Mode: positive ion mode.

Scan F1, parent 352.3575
55.055 11 C4H7+
57.070 25 C4H9+
67.054 20 C5H7+
69.070 34 C5H9+
71.086 21 C5H11+
81.070 38 C6H9+
83.086 42 C6H11+
93.070 14 C7H9+
95.086 39 C7H11+
97.065 10 C6H9O+
97.101 38 C7H13+
100.076 13 C5H10NO+
107.086 17 C8H11+
109.101 29 C8H13+
111.080 10 C7H11O+
111.117 21 C8H15+
114.091 13 C6H12NO+
121.101 22 C9H13+
123.117 15 C9H15+
135.117 25 C10H15+
149.133 21 C11H17+
163.148 14 C12H19+
243.211 12
261.222 31
312.326 21 C20H42NO+
317.320 20 C23H41+
335.331 32 C23H43O+
352.357 100 C23H46NO+ (precursor)
Best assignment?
Likely formula C23H45NO ([M+H]+, ion C23H46NO+). Class: Fatty Acyls. tR 9.5 min.

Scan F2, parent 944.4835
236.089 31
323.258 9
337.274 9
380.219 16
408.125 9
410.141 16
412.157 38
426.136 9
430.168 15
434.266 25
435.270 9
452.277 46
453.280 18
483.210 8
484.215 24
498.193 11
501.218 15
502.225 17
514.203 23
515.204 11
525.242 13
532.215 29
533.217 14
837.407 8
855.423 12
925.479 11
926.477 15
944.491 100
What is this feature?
Formula: undetermined. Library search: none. tR 9.5 min.

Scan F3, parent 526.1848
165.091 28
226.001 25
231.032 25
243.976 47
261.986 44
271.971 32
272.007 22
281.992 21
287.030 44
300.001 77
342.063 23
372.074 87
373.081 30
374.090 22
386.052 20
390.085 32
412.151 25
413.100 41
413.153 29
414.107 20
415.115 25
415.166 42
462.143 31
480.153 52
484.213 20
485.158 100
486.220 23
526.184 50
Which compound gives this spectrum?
Formula: undetermined. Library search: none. tR 9.5 min.

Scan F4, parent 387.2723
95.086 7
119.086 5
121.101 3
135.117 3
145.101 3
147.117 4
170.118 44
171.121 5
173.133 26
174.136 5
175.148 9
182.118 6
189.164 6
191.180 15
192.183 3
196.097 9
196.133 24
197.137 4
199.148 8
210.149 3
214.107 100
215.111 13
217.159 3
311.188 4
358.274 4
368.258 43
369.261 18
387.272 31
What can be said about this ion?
Likely formula C24H35NO3 ([M+H]+, ion C24H36NO3+). The selected precursor is its M+1 isotope peak. tR 9.5 min.

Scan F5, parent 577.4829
55.055 18 C4H7+
57.070 35 C4H9+
59.049 43 C3H7O+
67.054 59 C5H7+
69.070 41 C5H9+
71.086 24 C5H11+
81.070 100 C6H9+
83.086 44 C6H11+
85.101 15 C6H13+
93.070 24 C7H9+
95.086 98 C7H11+
97.101 35 C7H13+
107.086 21 C8H11+
109.101 66 C8H13+
111.117 17 C8H15+
121.101 29 C9H13+
123.117 44 C9H15+
133.101 15 C10H13+
135.117 23 C10H15+
137.133 19 C10H17+
147.117 14 C11H15+
149.133 17 C11H17+
161.133 15 C12H17+
245.227 11 C18H29+
261.222 18 C18H29O+
263.237 14 C18H31O+
279.232 39 C18H31O2+
541.464 12 C36H61O3+
Annotation?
Ion formula probably C36H65O5+. Class: Glycerolipids. A better scan would help confirm this. tR 9.5 min.

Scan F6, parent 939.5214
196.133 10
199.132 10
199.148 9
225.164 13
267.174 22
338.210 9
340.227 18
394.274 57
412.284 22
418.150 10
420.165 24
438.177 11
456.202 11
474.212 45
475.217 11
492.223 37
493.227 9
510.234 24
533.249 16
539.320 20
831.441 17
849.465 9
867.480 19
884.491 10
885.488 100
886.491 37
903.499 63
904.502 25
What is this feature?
Mass differences fit 2 H2O to 903.499, 3 H2O to 885.488. Formula: undetermined. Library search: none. tR 9.6 min.

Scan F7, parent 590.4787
67.056 9
79.056 6
81.071 14
83.087 6
93.072 8
95.087 14
97.103 6
105.072 6
107.087 15
109.103 13
119.087 9
121.103 10
123.119 6
125.098 7
133.101 11 C10H13+
135.117 6 C10H15+
147.117 10 C11H15+
149.096 18 C10H13O+
161.132 6 C12H17+
189.112 12 C9H17O4+
213.076 7 C10H13O5+
257.190 8 C18H25O+
275.201 100 C18H27O2+
276.204 10
277.216 14 C18H29O2+
279.232 9 C18H31O2+
293.211 49 C18H29O3+
294.215 6
Best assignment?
Likely formula C36H60O5 ([M+NH4]+, ion C36H64NO5+). A better scan would help confirm this. tR 9.6 min.

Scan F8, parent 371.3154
55.055 5 C4H7+
57.070 16 C4H9+
71.086 23 C5H11+
73.028 2
83.049 4 C5H7O+
95.085 3
101.060 36 C5H9O2+
111.044 37 C6H7O2+
121.101 2
129.055 70 C6H9O3+
130.058 3
147.065 100 C6H11O4+
148.069 4
156.102 11
161.132 4
168.102 2
173.133 9 C13H17+
175.148 4
182.118 7
189.164 2
191.179 4 C14H23+
200.092 16
214.108 7
217.120 3
344.257 2
354.242 17
Best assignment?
Likely Di(2-ethylhexyl) adipate, CCCCC(CC)COC(=O)CCCCC(=O)OCC(CC)CCCC (C22H42O4, [M+H]+). Class: Fatty Acyls. tR 9.6 min.
Candidates for C22H42O4 [M+H]+, with the chance of each: Di(2-ethylhexyl) adipate, CCCCC(CC)COC(=O)CCCCC(=O)OCC(CC)CCCC (0.86); something else (0.14)

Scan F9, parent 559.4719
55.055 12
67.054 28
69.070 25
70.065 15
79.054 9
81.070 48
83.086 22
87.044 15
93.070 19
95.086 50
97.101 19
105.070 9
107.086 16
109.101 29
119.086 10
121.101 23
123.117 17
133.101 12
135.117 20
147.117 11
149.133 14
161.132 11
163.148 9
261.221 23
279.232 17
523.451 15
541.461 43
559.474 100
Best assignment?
Mass differences fit H2O to 541.461, 2 H2O to 523.451. By mass alone: 163.148 C12H19+, 161.132 C12H17+, 149.133 C11H17+, 147.117 C11H15+, 135.117 C10H15+, 133.101 C10H13+, 123.117 C9H15+, 121.101 C9H13+, 119.086 C9H11+, 109.101 C8H13+, 107.086 C8H11+, 105.070 C8H9+, 97.101 C7H13+, 95.086 C7H11+, 93.070 C7H9+, 87.044 C4H7O2+, 83.086 C6H11+, 81.070 C6H9+, 79.054 C6H7+, 70.065 C4H8N+, 69.070 C5H9+, 67.054 C5H7+, 55.055 C4H7+. Formula: undetermined. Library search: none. tR 9.6 min.

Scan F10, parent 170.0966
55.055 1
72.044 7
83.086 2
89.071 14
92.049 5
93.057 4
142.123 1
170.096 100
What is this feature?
Ion formula C12H12N+; adduct and structure open. tR 9.6 min.

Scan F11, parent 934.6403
83.049 27 C5H7O+
107.049 21 C7H7O+ hydroxybenzyl
149.060 19 C9H9O2+
163.112 51 C11H15O+
205.122 9 C13H17O2+
219.174 51 C15H23O+
267.123 7 C14H19O5+
309.133 5 C16H21O6+
365.195 5 C20H29O6+
415.175 100 C23H27O7+
416.178 11
471.237 79 C27H35O7+
472.241 10
527.300 79 C31H43O7+
528.304 12
563.227 24
564.230 4
581.238 24 C32H37O10+
583.363 11 C35H51O7+
619.289 19
637.300 25 C36H45O10+
638.303 5
639.424 7 C39H59O7+
675.351 22
693.362 14 C40H53O10+
731.414 21
732.418 5
749.424 4 C44H61O10+
Annotation?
Likely CC(C)(C)c1cc(CCC(=O)OCC(CO)(COC(=O)CCc2cc(C(C)(C)C)c(O)c(C(C)(C)C)c2)COC(=O)CCc2cc(C(C)(C)C)c(O)c(C(C)(C)C)c2)cc(C(C)(C)C)c1O (C56H84O10, [M+NH4]+). tR 9.6 min.
Candidates for C56H84O10 [M+NH4]+, with the chance of each: CC(C)(C)c1cc(CCC(=O)OCC(CO)(COC(=O)CCc2cc(C(C)(C)C)c(O)c(C(C)(C)C)c2)COC(=O)CCc2cc(C(C)(C)C)c(O)c(C(C)(C)C)c2)cc(C(C)(C)C)c1O (0.75); something else (0.25)

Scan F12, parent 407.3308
57.070 22 C4H9+
69.070 100 C5H9+
81.070 12 C6H9+
83.086 28 C6H11+
95.086 10 C7H11+
107.086 5 C8H11+
109.101 10 C8H13+
123.117 5 C9H15+
125.133 12 C9H17+
154.050 10
155.086 25 C12H11+
157.101 23 C12H13+
183.117 7 C14H15+
184.074 18
187.075 6
195.117 15 C15H15+
197.133 14 C15H17+
209.133 19 C16H17+
210.113 9
211.148 6 C16H19+
221.133 7 C17H17+
249.164 13 C19H21+
251.180 59 C19H23+
252.183 7
264.269 12
305.227 5 C23H29+
375.305 23 C28H39+
407.333 12 C29H43O+ (precursor)
Which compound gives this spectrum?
Ion formula probably C29H43O+. tR 9.6 min.
Candidates for C29H46O3 [M+H-2H2O]+, with the chance of each: COC1C=C2C(=CCC3(C)C2CCC3C(C)C=CC(C)C(C)C)C2(C)CCC(O)CC12O (0.17); something else (0.83)

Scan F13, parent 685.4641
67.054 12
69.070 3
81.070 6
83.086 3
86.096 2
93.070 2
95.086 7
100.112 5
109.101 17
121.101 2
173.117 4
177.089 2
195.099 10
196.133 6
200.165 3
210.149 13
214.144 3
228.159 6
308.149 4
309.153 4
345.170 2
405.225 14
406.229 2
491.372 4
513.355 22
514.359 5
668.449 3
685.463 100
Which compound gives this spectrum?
By mass alone: 173.117 C9H17O3+, 121.101 C9H13+, 109.101 C8H13+, 100.112 C6H14N+, 95.086 C7H11+, 93.070 C7H9+, 86.096 C5H12N+, 83.086 C6H11+, 81.070 C6H9+, 69.070 C5H9+, 67.054 C5H7+. Formula: undetermined. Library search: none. tR 9.6 min.

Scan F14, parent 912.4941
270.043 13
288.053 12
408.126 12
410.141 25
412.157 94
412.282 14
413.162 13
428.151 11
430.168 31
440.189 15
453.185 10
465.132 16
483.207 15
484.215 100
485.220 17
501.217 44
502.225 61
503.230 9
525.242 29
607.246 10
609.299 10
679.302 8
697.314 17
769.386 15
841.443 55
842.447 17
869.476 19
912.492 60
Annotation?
Formula: undetermined. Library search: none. tR 9.6 min.

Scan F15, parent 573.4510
55.055 7 C4H7+
67.054 13 C5H7+
69.070 5 C5H9+
79.054 7 C6H7+
81.070 14 C6H9+
83.086 8 C6H11+
93.070 7 C7H9+
95.086 11 C7H11+
97.101 8 C7H13+
105.070 8 C8H9+
107.049 9 C7H7O+
107.086 14 C8H11+
109.101 12 C8H13+
119.086 9 C9H11+
121.101 9 C9H13+
125.096 8 C8H13O+
133.101 10 C10H13+
147.117 10 C11H15+
149.096 20 C10H13O+
161.132 6 C12H17+
177.088 9
189.112 11 C9H17O4+
207.099 6
257.190 8 C18H25O+
275.201 100 C18H27O2+
276.204 9
277.216 8 C18H29O2+
293.211 31 C18H29O3+
Which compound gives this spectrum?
Ion formula probably C36H61O5+. This ion alone may not settle the call. tR 9.6 min.

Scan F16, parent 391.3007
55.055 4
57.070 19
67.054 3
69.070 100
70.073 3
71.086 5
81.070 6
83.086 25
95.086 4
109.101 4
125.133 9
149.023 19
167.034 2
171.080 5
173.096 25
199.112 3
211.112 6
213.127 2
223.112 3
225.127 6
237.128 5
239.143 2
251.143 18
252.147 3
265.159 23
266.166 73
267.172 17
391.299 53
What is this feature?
By mass alone: 125.133 C9H17+, 83.086 C6H11+, 81.070 C6H9+, 69.070 C5H9+, 57.070 C4H9+. Tentative formulas, best first: C28H39O+ (score 0.33, explains 89%). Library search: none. tR 9.6 min.

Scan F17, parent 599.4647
59.049 1
60.045 1
67.054 2 C5H7+
69.070 1
81.070 3 C6H9+
93.070 1
95.086 3 C7H11+
107.086 1
109.101 1
319.224 36 C18H32NaO3+
320.227 4
321.240 1
415.317 1
580.531 1
581.453 1
599.464 100 C36H64NaO5+ (precursor)
What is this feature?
Ion formula probably C36H64NaO5+. tR 9.6 min.

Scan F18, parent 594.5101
67.054 22 C5H7+
69.070 11 C5H9+
81.070 41 C6H9+
83.086 10 C6H11+
95.086 100 C7H11+
97.101 10 C7H13+
109.101 36 C8H13+
113.096 71 C7H13O+
114.055 8
121.101 8 C9H13+
123.117 21 C9H15+
135.117 8 C10H15+
137.132 10 C10H17+
149.133 7 C11H17+
161.132 7 C12H17+
184.170 17 C11H22NO+
194.118 10 C11H16NO2+
195.138 7 C12H19O2+
243.211 7 C18H27+
261.221 10 C18H29O+
279.232 60 C18H31O2+
280.236 7
297.242 33 C18H33O3+
313.274 6 C19H37O3+
315.193 23
317.209 12
450.442 10
566.563 10
What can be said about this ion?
Tentatively the lipid FA 36:4;O3 (C36H64O5, [M+NH4]+). tR 9.6 min.

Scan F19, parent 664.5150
55.055 6 C4H7+
67.054 16 C5H7+
69.070 12 C5H9+
71.086 11 C5H11+
79.054 5 C6H7+
81.070 20 C6H9+
83.086 10 C6H11+
93.070 8 C7H9+
95.086 17 C7H11+
97.101 7 C7H13+
99.081 11 C6H11O+
107.085 7 C8H11+
109.101 11 C8H13+
121.101 6 C9H13+
125.096 6 C8H13O+
133.101 5 C10H13+
145.097 11
181.105 9
275.203 8
293.212 100 C18H29O3+
294.214 11
311.204 19
337.274 53 C21H37O3+
338.277 5
367.248 20 C21H35O5+
629.477 30 C39H65O6+
630.481 8
647.470 5
Annotation?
Likely formula C39H66O7 ([M+NH4]+, ion C39H70NO7+). A better scan would help confirm this. tR 9.6 min.

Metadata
Organism or sample type: Alternaria
Instrument: Q Exactive
Material: fungal culture extract
Extract: ethyl acetate
Time: 3 weeks
Method: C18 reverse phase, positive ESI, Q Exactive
Title: Chemical and Genetic Fungal Diversity
Repository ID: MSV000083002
